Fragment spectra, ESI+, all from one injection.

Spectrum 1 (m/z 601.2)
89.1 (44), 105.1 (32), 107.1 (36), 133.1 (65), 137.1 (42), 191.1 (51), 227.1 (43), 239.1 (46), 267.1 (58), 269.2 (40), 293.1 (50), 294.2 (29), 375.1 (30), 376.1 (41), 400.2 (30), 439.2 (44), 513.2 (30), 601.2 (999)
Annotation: Best ion formula, uncertain: C29H38NaO12+. Retention 4.3 min.

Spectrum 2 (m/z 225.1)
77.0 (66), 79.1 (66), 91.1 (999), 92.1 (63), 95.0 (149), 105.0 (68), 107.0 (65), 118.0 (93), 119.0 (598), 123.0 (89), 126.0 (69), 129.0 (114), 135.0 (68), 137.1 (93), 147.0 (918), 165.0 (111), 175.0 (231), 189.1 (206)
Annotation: Likely formula C11H12O5 ([M+H]+, ion C11H13O5+). Likely class: Prenol lipids. Retention 1.8 min.
Candidates, with the chance of each: COC(=O)C1=COC(=O)C2C(CO)=CCC12 as [M+H]+ (0.22); Garjasmin, COC(=O)C1=COC2OCC3(O)C=CC1C23 as [M+H]+ (0.11); COC(=O)C1=COC(O)C2C1C=CC2(O)CO as [M+H-H2O]+ (0.04); none of these (0.63)

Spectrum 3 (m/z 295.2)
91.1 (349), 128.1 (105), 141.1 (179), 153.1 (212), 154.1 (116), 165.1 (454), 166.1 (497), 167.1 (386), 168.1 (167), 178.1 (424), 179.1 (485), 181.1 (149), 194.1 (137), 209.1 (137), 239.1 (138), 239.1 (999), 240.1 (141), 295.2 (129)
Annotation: Best ion formula, uncertain: C20H23O2+. A better scan would help confirm this. Retention 4.1 min.

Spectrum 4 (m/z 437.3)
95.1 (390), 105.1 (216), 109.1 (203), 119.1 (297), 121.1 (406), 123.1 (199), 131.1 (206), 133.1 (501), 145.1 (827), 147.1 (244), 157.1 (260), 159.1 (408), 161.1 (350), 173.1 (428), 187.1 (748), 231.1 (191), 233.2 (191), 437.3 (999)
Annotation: Best ion formula, uncertain: C30H45O2+. A better scan would help confirm this. Retention 4.7 min.

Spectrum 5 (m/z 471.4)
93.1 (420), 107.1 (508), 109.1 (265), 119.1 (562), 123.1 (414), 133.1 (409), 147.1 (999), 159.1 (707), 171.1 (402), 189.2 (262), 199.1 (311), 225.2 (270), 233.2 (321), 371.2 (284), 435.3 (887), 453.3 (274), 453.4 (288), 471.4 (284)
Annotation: Tentatively Zizyberanalic acid, C=C(C)C1CCC2(C(=O)O)CCC3(C)C(CCC4C5(C)C(C=O)C(O)C(C)(C)C5CCC43C)C12 or a related isomer (C30H46O4, [M+H]+). A better scan would help confirm this. Retention 3.8 min.
Candidates for C30H46O4 [M+H]+, with the chance of each: Zizyberanalic acid, C=C(C)C1CCC2(C(=O)O)CCC3(C)C(CCC4C5(C)C(C=O)C(O)C(C)(C)C5CCC43C)C12 (0.27); enoxolone, CC1(C(=O)O)CCC2(C)CCC3(C)C(=CC(=O)C4C5(C)CCC(O)C(C)(C)C5CCC43C)C2C1 (0.09); C=C(C)C1CCC2(C(=O)O)CCC3(C)C(CCC4C5(C)CCC(=O)C(C)(C)C5C(O)CC43C)C12 (0.03); none of these (0.61)

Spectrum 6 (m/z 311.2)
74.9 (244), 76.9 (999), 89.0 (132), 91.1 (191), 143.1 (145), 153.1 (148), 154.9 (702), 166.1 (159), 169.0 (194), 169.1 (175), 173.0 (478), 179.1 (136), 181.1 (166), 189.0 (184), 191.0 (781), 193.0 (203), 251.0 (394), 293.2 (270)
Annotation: Best ion formula, uncertain: C20H23O3+. A better scan would help confirm this. Retention 3.8 min.

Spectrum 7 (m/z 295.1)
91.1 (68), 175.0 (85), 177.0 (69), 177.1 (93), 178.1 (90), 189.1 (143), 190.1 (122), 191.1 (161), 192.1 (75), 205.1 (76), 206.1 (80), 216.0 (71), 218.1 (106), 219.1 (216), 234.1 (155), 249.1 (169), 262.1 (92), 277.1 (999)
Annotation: Best ion formula, uncertain: C18H15O4+. Retention 3.2 min.

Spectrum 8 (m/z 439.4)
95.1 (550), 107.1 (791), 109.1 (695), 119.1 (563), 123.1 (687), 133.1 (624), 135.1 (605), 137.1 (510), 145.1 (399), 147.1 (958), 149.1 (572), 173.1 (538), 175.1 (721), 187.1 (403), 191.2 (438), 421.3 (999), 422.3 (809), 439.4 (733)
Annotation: Best ion formula, uncertain: C30H47O2+. Retention 5.0 min.

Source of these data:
MS platform: Maxis II HD Bruker q-TOF
Run type: standard
Project: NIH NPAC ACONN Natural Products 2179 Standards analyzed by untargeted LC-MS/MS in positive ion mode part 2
